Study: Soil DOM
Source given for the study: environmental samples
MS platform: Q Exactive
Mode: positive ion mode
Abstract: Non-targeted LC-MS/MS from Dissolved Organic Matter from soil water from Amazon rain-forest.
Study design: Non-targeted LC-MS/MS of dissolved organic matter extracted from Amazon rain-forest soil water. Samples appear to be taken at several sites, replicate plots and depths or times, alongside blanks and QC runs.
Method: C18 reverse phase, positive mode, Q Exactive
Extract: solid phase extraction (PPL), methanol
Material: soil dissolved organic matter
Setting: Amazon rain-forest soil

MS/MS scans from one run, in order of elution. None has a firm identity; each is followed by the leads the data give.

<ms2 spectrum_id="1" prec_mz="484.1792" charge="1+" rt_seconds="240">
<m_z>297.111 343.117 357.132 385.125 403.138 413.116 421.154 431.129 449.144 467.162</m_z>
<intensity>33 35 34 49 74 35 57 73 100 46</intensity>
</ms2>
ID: Not annotated.

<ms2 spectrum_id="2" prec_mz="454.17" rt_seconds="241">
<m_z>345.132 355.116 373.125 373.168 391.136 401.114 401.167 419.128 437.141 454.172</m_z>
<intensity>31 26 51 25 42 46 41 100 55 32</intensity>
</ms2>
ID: Unassigned.

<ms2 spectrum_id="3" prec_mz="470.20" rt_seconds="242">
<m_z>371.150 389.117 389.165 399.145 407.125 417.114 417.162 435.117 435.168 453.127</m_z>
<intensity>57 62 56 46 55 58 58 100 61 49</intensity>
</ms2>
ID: No annotation.
